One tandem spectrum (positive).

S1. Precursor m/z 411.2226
411.2281 | 23%
313.0749 | 8%
291.0959 | 2%
283.1289 | 2%
282.1806 | 3%
282.1445 | 2%
264.1695 | 3%
233.0876 | 3%
213.1237 | 100% [C10H17N2O3+]
200.0400 | 2%
199.1443 | 2%
191.0771 | 7% [C5H11N4O4+]
187.1082 | 7% [C8H15N2O3+]
179.0423 | 2%
176.0651 | 2%
171.1494 | 8% [C9H19N2O+]
170.0427 | 6% [C5H9NNaO4+]
164.9303 | 15%
162.0497 | 3%
152.0317 | 6% [C5H7NNaO3+]
151.0840 | 3%
136.0753 | 3%
129.1027 | 6% [C6H13N2O+]
123.0897 | 6% [C5H12N2Na+]
116.0710 | 14% [C5H10NO2+]
110.0719 | 4% [C5H8N3+]
86.0962 | 5% [C5H12N+]
84.0814 | 5% [C5H10N+]
80.9477 | 2%
72.0807 | 14% [C4H10N+]
70.0650 | 54% [C4H8N+]
Identity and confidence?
Ion C17H32N4NaO6+, likely [M+Na]+ of C17H32N4O6; structure open. Estimated probability 0.72. Retention 0.6 min.

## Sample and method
Instrument: Q Exactive
Run type: medium control
Time: 6 h
Treatment: chemical mixture added
Extract: methanol-water 1:1
Method: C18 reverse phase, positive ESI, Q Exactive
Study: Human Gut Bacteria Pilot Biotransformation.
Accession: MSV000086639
